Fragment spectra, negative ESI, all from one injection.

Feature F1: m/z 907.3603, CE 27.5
71.014	78	C3H3O2-
73.029	93	C3H5O2-
83.014	72	C4H3O2-
85.029	15	C4H5O2-
89.024	20	C3H5O3-
101.024	100	C4H5O3-
113.024	49	C5H5O3-
119.035	11	C4H7O4-
131.035	11	C5H7O4-
136.053	15	C8H8O2-•
149.046	24	C5H9O5-
161.045	28	C6H9O5-
371.150	65	C21H23O6-
372.153	19
Annotation: Tentative composition C44H59O20-.

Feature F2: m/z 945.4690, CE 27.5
71.014	85	C3H3O2-
73.029	81	C3H5O2-
83.014	29	C4H3O2-
85.029	25	C4H5O2-
89.024	23	C3H5O3-
101.024	97	C4H5O3-
113.024	45	C5H5O3-
149.045	21	C5H9O5-
161.045	42	C6H9O5-
185.118	100	C10H17O3-
319.139	36
353.196	16
371.207	30
413.218	85
Annotation: Tentative composition C46H73O20-.

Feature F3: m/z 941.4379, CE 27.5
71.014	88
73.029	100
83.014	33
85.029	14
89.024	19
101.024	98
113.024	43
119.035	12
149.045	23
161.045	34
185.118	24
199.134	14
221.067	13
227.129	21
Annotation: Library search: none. No formula scored well. By mass alone: 113.024 C5H5O3-, 101.024 C4H5O3-, 89.024 C3H5O3-, 85.029 C4H5O2-, 83.014 C4H3O2-, 73.029 C3H5O2-, 71.014 C3H3O2-. Commonly read as 113.024 (hexuronic acid or hexose fragment), 89.024 (lactate), though other structures fit.

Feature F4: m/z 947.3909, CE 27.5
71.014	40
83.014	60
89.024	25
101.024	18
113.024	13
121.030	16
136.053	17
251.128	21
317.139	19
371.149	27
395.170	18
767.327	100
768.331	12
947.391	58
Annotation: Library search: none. No formula scored well. Precursor loses C6H12O6 to 767.327. By mass alone: 113.024 C5H5O3-, 101.024 C4H5O3-, 89.024 C3H5O3-, 83.014 C4H3O2-, 71.014 C3H3O2-. Commonly read as 89.024 (lactate), though other structures fit.

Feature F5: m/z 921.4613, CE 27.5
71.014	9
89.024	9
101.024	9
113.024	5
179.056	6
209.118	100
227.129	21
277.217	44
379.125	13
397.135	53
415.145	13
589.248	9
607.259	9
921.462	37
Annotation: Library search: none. No formula scored well. By mass alone: 101.024 C4H5O3-, 89.024 C3H5O3-, 71.014 C3H3O2-.

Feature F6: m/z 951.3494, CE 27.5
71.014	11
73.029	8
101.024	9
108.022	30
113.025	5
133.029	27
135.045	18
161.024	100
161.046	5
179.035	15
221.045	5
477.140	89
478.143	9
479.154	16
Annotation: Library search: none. No formula scored well. By mass alone: 101.024 C4H5O3-, 73.029 C3H5O2-, 71.014 C3H3O2-.

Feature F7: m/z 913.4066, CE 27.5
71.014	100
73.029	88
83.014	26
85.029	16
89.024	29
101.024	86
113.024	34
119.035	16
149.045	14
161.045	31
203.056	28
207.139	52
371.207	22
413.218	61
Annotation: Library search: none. No formula scored well. By mass alone: 113.024 C5H5O3-, 101.024 C4H5O3-, 89.024 C3H5O3-, 85.029 C4H5O2-, 83.014 C4H3O2-, 73.029 C3H5O2-, 71.014 C3H3O2-. Commonly read as 113.024 (hexuronic acid or hexose fragment), 89.024 (lactate), though other structures fit.

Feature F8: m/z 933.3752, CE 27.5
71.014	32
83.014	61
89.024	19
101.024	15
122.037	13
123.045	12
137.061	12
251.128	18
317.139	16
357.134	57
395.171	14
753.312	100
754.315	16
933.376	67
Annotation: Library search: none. No formula scored well. Precursor loses C6H12O6 to 753.312. By mass alone: 123.045 C7H7O2-, 101.024 C4H5O3-, 89.024 C3H5O3-, 83.014 C4H3O2-, 71.014 C3H3O2-. Commonly read as 89.024 (lactate), though other structures fit.

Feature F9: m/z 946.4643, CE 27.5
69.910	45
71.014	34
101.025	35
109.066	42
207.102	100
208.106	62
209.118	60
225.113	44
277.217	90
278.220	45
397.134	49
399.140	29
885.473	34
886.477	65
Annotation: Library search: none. No formula scored well. By mass alone: 109.066 C7H9O-, 101.025 C4H5O3-, 71.014 C3H3O2-.

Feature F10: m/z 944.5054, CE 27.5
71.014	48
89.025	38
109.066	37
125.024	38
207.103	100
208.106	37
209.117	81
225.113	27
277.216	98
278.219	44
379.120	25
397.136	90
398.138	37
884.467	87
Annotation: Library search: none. No formula scored well. By mass alone: 125.024 C6H5O3-, 109.066 C7H9O-, 89.025 C3H5O3-, 71.014 C3H3O2-. Commonly read as 89.025 (lactate), though other structures fit.

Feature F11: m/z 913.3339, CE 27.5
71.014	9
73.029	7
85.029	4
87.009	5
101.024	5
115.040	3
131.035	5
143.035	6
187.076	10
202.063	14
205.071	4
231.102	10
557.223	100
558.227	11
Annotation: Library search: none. No formula scored well. By mass alone: 101.024 C4H5O3-, 87.009 C3H3O3-, 73.029 C3H5O2-, 71.014 C3H3O2-.

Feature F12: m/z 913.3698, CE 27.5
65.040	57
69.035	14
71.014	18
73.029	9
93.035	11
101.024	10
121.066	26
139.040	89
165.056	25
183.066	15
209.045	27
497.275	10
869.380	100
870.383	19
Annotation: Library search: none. No formula scored well. Precursor loses CO2 to 869.380. By mass alone: 139.040 C7H7O3-, 121.066 C8H9O-, 101.024 C4H5O3-, 93.035 C6H5O-, 73.029 C3H5O2-, 71.014 C3H3O2-, 69.035 C4H5O-, 65.040 C5H5-.

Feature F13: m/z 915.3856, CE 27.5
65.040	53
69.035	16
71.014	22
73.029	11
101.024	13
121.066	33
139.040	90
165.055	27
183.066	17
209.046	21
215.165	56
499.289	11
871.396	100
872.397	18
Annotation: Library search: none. No formula scored well. Precursor loses CO2 to 871.396. By mass alone: 139.040 C7H7O3-, 121.066 C8H9O-, 101.024 C4H5O3-, 73.029 C3H5O2-, 71.014 C3H3O2-, 69.035 C4H5O-, 65.040 C5H5-.

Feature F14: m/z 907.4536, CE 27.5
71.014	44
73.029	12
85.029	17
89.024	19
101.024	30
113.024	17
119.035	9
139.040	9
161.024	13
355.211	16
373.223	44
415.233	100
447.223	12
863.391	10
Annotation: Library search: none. No formula scored well. By mass alone: 139.040 C7H7O3-, 119.035 C4H7O4-, 113.024 C5H5O3-, 101.024 C4H5O3-, 89.024 C3H5O3-, 85.029 C4H5O2-, 73.029 C3H5O2-, 71.014 C3H3O2-. Commonly read as 113.024 (hexuronic acid or hexose fragment), 89.024 (lactate), though other structures fit.

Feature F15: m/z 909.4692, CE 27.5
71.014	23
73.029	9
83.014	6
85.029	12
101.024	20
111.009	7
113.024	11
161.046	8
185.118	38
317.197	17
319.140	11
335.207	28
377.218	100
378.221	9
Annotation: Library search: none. No formula scored well. By mass alone: 113.024 C5H5O3-, 111.009 C5H3O3-, 101.024 C4H5O3-, 85.029 C4H5O2-, 83.014 C4H3O2-, 73.029 C3H5O2-, 71.014 C3H3O2-.

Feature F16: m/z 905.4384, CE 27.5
71.014	34	C3H3O2-
73.029	15	C3H5O2-
83.014	9	C4H3O2-
85.030	22	C4H5O2-
101.024	34	C4H5O3-
113.025	17	C5H5O3-
177.019	17	C9H5O4-
183.103	37	C10H15O3-
191.056	33	C7H11O6-
315.181	27
319.140	17	C14H23O8-
333.192	40	C16H29O7-
375.202	100
449.142	12	C29H21O5-
Annotation: Tentative composition C43H69O20-.

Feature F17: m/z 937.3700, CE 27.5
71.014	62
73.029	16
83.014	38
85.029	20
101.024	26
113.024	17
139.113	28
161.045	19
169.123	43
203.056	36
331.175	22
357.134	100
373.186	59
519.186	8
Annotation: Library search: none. No formula scored well. By mass alone: 139.113 C9H15O-, 113.024 C5H5O3-, 101.024 C4H5O3-, 85.029 C4H5O2-, 83.014 C4H3O2-, 73.029 C3H5O2-, 71.014 C3H3O2-. Commonly read as 113.024 (hexuronic acid or hexose fragment), though other structures fit.

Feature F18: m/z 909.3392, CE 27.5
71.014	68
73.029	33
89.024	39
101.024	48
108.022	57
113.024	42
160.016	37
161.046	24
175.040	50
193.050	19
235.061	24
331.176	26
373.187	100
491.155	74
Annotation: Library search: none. No formula scored well. By mass alone: 113.024 C5H5O3-, 101.024 C4H5O3-, 89.024 C3H5O3-, 73.029 C3H5O2-, 71.014 C3H3O2-. Commonly read as 113.024 (hexuronic acid or hexose fragment), 89.024 (lactate), though other structures fit.

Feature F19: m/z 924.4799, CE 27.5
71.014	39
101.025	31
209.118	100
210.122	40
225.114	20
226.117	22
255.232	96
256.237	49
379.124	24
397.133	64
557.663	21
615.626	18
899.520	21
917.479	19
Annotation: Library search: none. No formula scored well. By mass alone: 101.025 C4H5O3-, 71.014 C3H3O2-.

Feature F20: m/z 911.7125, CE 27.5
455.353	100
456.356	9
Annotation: Tentative composition C60H95O6-.

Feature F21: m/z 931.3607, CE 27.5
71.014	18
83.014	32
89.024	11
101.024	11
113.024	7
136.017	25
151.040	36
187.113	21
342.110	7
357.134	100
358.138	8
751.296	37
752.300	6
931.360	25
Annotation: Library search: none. No formula scored well. By mass alone: 151.040 C8H7O3-, 113.024 C5H5O3-, 101.024 C4H5O3-, 89.024 C3H5O3-, 83.014 C4H3O2-, 71.014 C3H3O2-.

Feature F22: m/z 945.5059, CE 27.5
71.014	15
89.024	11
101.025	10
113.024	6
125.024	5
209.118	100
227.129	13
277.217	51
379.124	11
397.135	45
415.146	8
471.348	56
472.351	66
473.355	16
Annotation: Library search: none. No formula scored well. By mass alone: 113.024 C5H5O3-, 101.025 C4H5O3-, 89.024 C3H5O3-, 71.014 C3H3O2-.

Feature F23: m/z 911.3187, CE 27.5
71.014	9	C3H3O2-
73.029	12	C3H5O2-
87.009	4
101.024	6	C4H5O3-
109.066	15	C7H9O-
117.035	5	C8H5O-
135.082	56	C9H11O-
145.029	22	C9H5O2-
153.092	36	C9H13O2-
197.082	56	C10H13O4-
341.124	4	C16H21O8-
401.145	100	C18H25O10-
402.148	6
465.176	20
Annotation: Tentative composition C42H55O22-.

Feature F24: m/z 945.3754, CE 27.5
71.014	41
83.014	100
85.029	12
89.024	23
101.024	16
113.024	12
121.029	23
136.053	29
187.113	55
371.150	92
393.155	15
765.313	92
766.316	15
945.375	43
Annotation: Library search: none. No formula scored well. Precursor loses C6H12O6 to 765.313. By mass alone: 113.024 C5H5O3-, 101.024 C4H5O3-, 89.024 C3H5O3-, 85.029 C4H5O2-, 83.014 C4H3O2-, 71.014 C3H3O2-. Commonly read as 89.024 (lactate), though other structures fit.

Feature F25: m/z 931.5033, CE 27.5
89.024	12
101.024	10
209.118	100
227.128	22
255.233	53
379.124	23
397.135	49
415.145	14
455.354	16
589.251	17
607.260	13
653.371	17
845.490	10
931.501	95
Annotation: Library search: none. No formula scored well. By mass alone: 101.024 C4H5O3-, 89.024 C3H5O3-.

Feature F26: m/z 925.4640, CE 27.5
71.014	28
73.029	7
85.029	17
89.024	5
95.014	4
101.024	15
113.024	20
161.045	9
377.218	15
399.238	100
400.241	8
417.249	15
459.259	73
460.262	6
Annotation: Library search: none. No formula scored well. By mass alone: 113.024 C5H5O3-, 101.024 C4H5O3-, 85.029 C4H5O2-, 73.029 C3H5O2-, 71.014 C3H3O2-. Commonly read as 113.024 (hexuronic acid or hexose fragment), though other structures fit.

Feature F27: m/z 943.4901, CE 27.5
71.014	20	C3H3O2-
89.024	10	C3H5O3-
99.009	18	C4H3O3-
101.024	11	C4H5O3-
163.113	11	C11H15O-
181.123	13	C11H17O2-
207.102	60	C12H15O3-
225.113	62	C12H17O4-
243.124	21	C12H19O5-
277.217	59
397.134	18
605.245	23	C27H41O15-
883.469	100
884.471	16
Annotation: Tentative composition C47H75O19-.

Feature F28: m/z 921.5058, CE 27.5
71.014	20	C3H3O2-
89.024	14	C3H5O3-
97.029	10	C5H5O2-
101.024	14	C4H5O3-
109.066	23	C7H9O-
163.113	16	C11H15O-
207.102	82	C12H15O3-
225.113	59	C12H17O4-
255.233	67	C16H31O2-
397.135	35	C15H25O12-
415.145	10	C15H27O13-
605.245	14	C27H41O15-
861.484	100	C43H73O17-
862.489	17
Annotation: Tentative composition C45H77O19-.

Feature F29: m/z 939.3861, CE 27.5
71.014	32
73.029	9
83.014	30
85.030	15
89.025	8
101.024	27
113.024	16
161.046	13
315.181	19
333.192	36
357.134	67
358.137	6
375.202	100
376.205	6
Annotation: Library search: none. No formula scored well. By mass alone: 161.046 C6H9O5-, 113.024 C5H5O3-, 101.024 C4H5O3-, 89.025 C3H5O3-, 85.030 C4H5O2-, 83.014 C4H3O2-, 73.029 C3H5O2-, 71.014 C3H3O2-. Commonly read as 113.024 (hexuronic acid or hexose fragment), though other structures fit.

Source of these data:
Species named by the depositors: Forsythia viridissima
Instrument: Q Exactive
Dataset: Reference metabolome of Forsythia viridissima, several tissues, redundant spectra removed
